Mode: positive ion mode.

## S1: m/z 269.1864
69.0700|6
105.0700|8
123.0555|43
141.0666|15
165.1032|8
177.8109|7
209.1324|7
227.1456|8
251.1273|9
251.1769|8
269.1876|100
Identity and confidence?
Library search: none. Formula candidates: C14H25N2O3+ 0.87. Top candidate: [M+H]+ of C14H24N2O3. Assuming C14H25N2O3+: fragment formulas: 251.1769 C14H23N2O2+, 165.1032 C9H13N2O+, 141.0666 C6H9N2O2+, 123.0555 C6H7N2O+, 105.0700 C8H9+, 69.0700 C5H9+. Mass differences fit H2O to 251.1769. RT 2.9 min.

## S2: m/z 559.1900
53.0160|4
59.0592|4
69.0338|9 C4H5O+
71.0496|5 C4H7O+
81.0338|10 C5H5O+
85.0287|50 C4H5O2+
97.0287|24 C5H5O2+
109.0285|29 C6H5O2+
115.0387|7 C5H7O3+
127.0392|100 C6H7O3+
145.0499|25 C6H9O4+
173.0443|5 C7H9O5+
199.0601|18 C9H11O5+
217.0707|6 C9H13O6+
241.0728|5
392.1458|5
Identity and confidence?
C21H35O17+; most likely C21H34O17 as [M+H]+. No structure assigned. RT 0.4 min.

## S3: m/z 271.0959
61.9340|3
95.0858|5
105.0699|4 C8H9+ (C8H6O4 lost)
110.1375|3
113.0971|4
121.1022|4
129.0696|4 C10H9+ (C6H6O4 lost)
131.0490|28 C9H7O+ (C7H8O3 lost)
131.0865|5 C10H11+ (C6H4O4 lost)
143.0863|18 C11H11+ (C5H4O4 lost)
145.1013|4
147.1170|6
155.0410|4
155.0863|5 C12H11+ (C4H4O4 lost)
159.1164|5
165.0711|5 C13H9+ (C3H6O4 lost)
167.0337|53 C8H7O4+ (C8H8 lost)
169.1021|5 C13H13+ (C3H2O4 lost)
171.1174|7 C13H15+ (C3O4 lost)
173.1331|8
197.1332|8
199.1484|5
211.1497|5
213.1654|4
233.9128|4
252.1873|4
253.1592|5
253.1963|17
264.0498|4
271.0967|100 precursor
What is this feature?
Tentatively 5-hydroxy-7-methoxy-2-phenyl-2,3-dihydrochromen-4-one, COc1cc(O)c2c(c1)OC(c1ccccc1)CC2=O or a related isomer (C16H14O4, [M+H]+). RT 5.5 min.
Structure candidates for C16H14O4 [M+H]+, most likely first: 5-hydroxy-7-methoxy-2-phenyl-2,3-dihydrochromen-4-one, COc1cc(O)c2c(c1)OC(c1ccccc1)CC2=O, p=0.17 | Alpinetin, COc1cc(O)cc2c1C(=O)CC(c1ccccc1)O2, p=0.06 | 6-hydroxy-5-methoxy-2-phenyl-2,3-dihydrochromen-4-one, COc1c(O)ccc2c1C(=O)CC(c1ccccc1)O2, p=0.05 | not listed, p=0.72

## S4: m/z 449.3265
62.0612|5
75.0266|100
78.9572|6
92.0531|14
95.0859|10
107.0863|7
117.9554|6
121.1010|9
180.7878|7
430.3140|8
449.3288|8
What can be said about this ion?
Tentative composition C27H45O5+. This ion alone may not settle the call. Much of the strong signal is not assigned to this ion. RT 5.4 min.

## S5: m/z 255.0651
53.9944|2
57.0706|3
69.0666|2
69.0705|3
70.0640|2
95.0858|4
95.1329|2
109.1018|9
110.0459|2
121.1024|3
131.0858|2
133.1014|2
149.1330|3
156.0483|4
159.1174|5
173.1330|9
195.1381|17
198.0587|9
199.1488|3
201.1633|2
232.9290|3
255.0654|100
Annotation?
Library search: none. No formula scored well. Fragments with one fitting formula: 69.0705 C5H9+, 57.0706 C4H9+. RT 5.0 min.

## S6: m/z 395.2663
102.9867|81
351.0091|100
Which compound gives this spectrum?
Tentative composition C23H36N2NaO2+. This ion alone may not settle the call. RT 6.6 min.

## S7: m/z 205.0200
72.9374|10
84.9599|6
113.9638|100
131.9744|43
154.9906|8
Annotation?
Reads as inorganic or metal-containing ion. RT 12.0 min.

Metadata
Organism or sample type: Rattus norvegicus
MS platform: Q Exactive
Preparation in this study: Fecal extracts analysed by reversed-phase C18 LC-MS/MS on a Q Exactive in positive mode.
Setting: chronic disruption of rhythms
Treatment: prebiotic diet
Material: feces
Data set: ONR Primary - Rat - fecal
